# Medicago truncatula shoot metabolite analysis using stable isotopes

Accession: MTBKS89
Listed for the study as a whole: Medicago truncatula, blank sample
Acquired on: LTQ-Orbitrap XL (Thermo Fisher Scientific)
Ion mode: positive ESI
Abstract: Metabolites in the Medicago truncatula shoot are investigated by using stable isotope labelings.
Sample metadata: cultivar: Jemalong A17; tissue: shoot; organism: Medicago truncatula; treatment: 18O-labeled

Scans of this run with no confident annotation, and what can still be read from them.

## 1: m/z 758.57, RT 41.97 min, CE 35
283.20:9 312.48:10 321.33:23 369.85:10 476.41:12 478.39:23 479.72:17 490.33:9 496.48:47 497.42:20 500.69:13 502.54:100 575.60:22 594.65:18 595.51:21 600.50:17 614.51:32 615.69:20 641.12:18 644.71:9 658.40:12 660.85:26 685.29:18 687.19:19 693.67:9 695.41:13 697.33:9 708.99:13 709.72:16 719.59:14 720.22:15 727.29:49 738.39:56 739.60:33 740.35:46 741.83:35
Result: Best ion formula, uncertain: C42H81NO8P+. This spectrum alone may not be enough to confirm it.

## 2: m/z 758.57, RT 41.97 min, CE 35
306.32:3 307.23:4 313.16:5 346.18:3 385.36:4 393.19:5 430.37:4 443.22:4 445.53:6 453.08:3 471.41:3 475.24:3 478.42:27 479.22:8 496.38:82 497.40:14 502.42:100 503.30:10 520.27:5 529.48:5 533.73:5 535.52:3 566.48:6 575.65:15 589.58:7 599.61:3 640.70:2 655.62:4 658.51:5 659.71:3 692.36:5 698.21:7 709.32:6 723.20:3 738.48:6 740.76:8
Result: Best ion formula, uncertain: C42H81NO8P+. This spectrum alone may not be enough to confirm it.

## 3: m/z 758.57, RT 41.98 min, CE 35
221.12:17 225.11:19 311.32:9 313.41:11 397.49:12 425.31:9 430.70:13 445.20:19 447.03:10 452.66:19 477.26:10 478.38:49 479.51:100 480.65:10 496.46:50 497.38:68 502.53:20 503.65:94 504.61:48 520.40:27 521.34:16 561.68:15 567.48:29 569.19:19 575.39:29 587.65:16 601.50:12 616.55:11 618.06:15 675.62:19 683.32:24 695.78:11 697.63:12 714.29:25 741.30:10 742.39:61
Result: Best ion formula, uncertain: C42H81NO8P+. This spectrum alone may not be enough to confirm it.

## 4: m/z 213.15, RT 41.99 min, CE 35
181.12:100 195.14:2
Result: Best ion formula, uncertain: C12H21O3+. This spectrum alone may not be enough to confirm it.

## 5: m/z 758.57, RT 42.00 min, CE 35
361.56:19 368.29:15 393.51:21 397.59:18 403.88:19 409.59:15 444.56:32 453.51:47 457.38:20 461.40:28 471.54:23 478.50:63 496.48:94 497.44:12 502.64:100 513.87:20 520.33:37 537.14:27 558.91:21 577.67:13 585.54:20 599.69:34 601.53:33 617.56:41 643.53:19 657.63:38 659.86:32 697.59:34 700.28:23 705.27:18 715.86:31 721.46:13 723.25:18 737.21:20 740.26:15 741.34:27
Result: Best ion formula, uncertain: C42H81NO8P+. This spectrum alone may not be enough to confirm it.

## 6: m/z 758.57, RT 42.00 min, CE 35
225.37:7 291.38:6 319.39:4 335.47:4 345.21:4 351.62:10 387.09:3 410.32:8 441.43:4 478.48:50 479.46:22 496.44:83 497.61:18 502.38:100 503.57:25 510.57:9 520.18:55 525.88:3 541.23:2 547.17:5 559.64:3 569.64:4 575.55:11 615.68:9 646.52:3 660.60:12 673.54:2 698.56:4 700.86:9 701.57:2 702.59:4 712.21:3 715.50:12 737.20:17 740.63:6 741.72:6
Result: Best ion formula, uncertain: C42H81NO8P+. This spectrum alone may not be enough to confirm it.

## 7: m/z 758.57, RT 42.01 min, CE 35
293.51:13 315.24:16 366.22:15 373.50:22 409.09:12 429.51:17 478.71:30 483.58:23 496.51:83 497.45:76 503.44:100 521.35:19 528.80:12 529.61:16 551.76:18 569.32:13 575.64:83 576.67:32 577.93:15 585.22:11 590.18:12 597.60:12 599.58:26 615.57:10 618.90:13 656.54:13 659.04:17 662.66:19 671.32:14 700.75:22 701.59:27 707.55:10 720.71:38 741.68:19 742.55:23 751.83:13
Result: Best ion formula, uncertain: C42H81NO8P+. This spectrum alone may not be enough to confirm it.

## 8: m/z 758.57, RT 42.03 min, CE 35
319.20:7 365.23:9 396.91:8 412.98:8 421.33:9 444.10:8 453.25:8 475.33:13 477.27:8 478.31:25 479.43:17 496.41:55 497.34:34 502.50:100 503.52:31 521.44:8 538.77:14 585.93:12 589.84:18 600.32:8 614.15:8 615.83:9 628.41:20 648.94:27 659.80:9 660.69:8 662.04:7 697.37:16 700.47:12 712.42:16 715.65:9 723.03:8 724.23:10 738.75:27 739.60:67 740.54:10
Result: Best ion formula, uncertain: C42H81NO8P+. This spectrum alone may not be enough to confirm it.

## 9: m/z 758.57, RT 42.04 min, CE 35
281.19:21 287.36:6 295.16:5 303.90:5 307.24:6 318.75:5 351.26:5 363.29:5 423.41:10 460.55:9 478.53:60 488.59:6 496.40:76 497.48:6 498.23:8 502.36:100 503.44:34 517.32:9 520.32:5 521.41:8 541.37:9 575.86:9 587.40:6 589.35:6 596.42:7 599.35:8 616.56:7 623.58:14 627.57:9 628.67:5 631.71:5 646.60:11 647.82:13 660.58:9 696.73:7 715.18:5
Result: Best ion formula, uncertain: C42H81NO8P+. This spectrum alone may not be enough to confirm it.

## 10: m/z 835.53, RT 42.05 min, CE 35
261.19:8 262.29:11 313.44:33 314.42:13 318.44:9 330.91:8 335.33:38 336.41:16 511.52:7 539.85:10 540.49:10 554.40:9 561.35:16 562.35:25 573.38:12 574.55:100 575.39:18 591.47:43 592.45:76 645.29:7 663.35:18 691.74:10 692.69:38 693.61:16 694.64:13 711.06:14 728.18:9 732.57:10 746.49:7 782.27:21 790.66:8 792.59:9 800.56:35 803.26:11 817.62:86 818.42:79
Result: Best ion formula, uncertain: C43H80O13P+. This spectrum alone may not be enough to confirm it.

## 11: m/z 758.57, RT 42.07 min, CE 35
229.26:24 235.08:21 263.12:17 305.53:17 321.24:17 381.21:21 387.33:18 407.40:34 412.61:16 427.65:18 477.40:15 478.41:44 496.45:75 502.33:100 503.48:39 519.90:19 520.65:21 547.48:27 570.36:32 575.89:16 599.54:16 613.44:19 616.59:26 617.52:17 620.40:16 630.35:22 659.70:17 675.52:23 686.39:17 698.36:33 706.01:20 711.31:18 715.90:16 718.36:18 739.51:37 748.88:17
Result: Best ion formula, uncertain: C42H81NO8P+. This spectrum alone may not be enough to confirm it.

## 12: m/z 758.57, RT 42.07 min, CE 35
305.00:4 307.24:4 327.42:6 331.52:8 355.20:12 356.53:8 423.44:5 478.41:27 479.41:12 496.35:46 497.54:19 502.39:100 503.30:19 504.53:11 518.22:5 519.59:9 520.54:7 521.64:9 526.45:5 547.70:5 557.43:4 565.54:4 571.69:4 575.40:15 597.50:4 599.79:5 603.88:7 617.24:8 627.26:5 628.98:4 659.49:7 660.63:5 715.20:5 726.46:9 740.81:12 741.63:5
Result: Best ion formula, uncertain: C42H81NO8P+. This spectrum alone may not be enough to confirm it.

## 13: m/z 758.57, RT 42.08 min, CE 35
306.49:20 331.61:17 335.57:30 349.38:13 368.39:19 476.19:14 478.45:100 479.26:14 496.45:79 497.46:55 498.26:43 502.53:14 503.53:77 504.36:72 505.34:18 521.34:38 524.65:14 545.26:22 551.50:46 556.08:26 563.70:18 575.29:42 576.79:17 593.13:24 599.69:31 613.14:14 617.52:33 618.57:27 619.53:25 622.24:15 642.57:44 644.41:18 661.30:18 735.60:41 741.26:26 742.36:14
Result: Best ion formula, uncertain: C42H81NO8P+. This spectrum alone may not be enough to confirm it.

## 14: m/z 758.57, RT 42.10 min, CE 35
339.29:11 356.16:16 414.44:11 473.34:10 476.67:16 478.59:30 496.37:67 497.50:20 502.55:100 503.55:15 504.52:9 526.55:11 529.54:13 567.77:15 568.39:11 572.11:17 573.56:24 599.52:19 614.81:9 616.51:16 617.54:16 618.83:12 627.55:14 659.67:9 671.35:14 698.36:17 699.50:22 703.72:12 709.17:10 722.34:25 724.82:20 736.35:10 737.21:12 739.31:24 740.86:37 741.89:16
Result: Best ion formula, uncertain: C42H81NO8P+. This spectrum alone may not be enough to confirm it.

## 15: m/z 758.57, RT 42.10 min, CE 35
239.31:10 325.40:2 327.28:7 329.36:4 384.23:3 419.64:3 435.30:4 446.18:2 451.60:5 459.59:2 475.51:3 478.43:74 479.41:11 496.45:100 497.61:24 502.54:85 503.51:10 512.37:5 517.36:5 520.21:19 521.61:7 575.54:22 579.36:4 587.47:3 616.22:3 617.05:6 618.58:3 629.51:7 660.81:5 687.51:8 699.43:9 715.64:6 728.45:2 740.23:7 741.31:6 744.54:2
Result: Best ion formula, uncertain: C42H81NO8P+. This spectrum alone may not be enough to confirm it.

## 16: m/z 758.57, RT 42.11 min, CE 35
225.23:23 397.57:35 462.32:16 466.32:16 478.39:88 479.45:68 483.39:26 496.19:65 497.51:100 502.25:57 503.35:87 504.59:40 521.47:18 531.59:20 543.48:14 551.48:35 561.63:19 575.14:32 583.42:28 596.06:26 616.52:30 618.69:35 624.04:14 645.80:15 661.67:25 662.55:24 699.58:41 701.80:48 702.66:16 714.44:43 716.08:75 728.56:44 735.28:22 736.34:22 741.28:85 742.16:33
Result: Best ion formula, uncertain: C42H81NO8P+. This spectrum alone may not be enough to confirm it.
